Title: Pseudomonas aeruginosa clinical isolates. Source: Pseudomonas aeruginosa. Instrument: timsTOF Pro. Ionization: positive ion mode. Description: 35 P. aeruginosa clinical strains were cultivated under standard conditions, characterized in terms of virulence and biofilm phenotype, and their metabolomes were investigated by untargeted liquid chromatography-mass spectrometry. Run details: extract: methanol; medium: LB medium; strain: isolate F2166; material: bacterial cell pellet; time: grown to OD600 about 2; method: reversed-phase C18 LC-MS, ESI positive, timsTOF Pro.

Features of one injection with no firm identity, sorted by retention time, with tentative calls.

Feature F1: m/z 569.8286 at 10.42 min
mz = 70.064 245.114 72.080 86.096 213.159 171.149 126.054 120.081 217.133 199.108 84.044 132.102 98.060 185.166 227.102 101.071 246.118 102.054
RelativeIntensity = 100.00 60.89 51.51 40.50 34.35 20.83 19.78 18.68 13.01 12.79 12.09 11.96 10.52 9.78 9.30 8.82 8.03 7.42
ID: Small ions: 171.149 C9H19N2O+, 120.081 C8H10N+, 101.071 C4H9N2O+, 84.044 C4H6NO+, 72.080 C4H10N+. Possible markers: 120.081 (phenylalanine immonium). Formula: undetermined. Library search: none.

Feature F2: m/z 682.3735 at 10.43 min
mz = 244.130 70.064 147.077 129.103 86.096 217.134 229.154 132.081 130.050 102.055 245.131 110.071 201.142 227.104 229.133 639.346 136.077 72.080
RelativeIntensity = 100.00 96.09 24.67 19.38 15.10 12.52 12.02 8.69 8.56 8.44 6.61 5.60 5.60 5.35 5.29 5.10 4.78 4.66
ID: Small ions: 147.077 C5H11N2O3+, 132.081 C9H10N+, 130.050 C5H8NO3+, 129.103 C6H13N2O+, 110.071 C5H8N3+, 102.055 C4H8NO2+, 86.096 C5H12N+. Possible markers: 86.096 (leucine or isoleucine immonium). Formula: undetermined. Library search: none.

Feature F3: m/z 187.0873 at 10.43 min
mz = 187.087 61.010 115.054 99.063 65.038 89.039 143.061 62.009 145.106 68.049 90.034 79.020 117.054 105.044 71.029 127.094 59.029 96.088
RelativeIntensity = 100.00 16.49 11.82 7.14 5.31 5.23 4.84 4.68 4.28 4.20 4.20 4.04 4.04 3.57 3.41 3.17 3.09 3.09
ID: Tentative composition C11H11N2O+. A better scan would help confirm this.

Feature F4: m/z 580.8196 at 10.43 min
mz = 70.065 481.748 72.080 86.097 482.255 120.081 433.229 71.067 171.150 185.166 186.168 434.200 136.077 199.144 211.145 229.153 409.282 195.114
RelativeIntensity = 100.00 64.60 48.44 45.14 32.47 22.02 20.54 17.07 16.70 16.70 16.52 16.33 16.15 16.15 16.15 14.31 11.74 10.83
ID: Small ions: 171.150 C9H19N2O+, 120.081 C8H10N+, 86.097 C5H12N+, 72.080 C4H10N+, 70.065 C4H8N+. Possible markers: 120.081 (phenylalanine immonium), 86.097 (leucine or isoleucine immonium), 70.065 (proline immonium). Formula: undetermined. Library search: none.

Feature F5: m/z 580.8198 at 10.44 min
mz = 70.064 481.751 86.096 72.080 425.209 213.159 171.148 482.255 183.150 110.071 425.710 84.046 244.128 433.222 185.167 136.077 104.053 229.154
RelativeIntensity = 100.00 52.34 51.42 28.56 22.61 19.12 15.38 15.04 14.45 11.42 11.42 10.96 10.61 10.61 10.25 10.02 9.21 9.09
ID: Small ions: 110.071 C5H8N3+, 86.096 C5H12N+, 70.064 C4H8N+. Possible markers: 86.096 (leucine or isoleucine immonium), 70.064 (proline immonium). Formula: undetermined. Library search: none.

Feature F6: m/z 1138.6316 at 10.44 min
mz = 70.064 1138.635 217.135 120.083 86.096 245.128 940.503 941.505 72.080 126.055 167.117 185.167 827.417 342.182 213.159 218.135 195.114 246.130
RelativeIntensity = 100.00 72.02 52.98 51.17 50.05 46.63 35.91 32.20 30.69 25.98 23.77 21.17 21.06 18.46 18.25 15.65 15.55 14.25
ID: Small ions: 126.055 C6H8NO2+, 86.096 C5H12N+, 72.080 C4H10N+. Possible markers: 86.096 (leucine or isoleucine immonium). Formula: undetermined. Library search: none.

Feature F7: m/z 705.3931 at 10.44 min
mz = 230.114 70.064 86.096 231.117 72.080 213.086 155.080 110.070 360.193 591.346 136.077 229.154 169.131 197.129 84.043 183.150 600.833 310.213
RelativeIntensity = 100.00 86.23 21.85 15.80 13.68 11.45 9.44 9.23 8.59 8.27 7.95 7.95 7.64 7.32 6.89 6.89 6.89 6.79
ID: Tentative composition C33H53N8O9+. Estimated probability 0.61.
Fragment ions: 591.346 = C24H47N8O9+ | 310.213 = C16H28N3O3+ | 230.114 = C9H16N3O4+ | 197.129 = C10H17N2O2+ | 183.150 = C10H19N2O+ | 136.077 = C8H10NO+ | 86.096 = C5H12N+ | 70.064 = C4H8N+

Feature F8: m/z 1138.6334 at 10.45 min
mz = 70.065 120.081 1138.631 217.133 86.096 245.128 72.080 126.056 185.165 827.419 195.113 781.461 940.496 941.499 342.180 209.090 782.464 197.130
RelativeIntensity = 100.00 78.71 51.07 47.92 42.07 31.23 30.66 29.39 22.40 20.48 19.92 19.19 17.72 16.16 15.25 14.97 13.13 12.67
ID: Small ions: 126.056 C6H8NO2+, 120.081 C8H10N+, 86.096 C5H12N+, 72.080 C4H10N+, 70.065 C4H8N+. Possible markers: 120.081 (phenylalanine immonium), 86.096 (leucine or isoleucine immonium), 70.065 (proline immonium). Formula: undetermined. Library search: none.
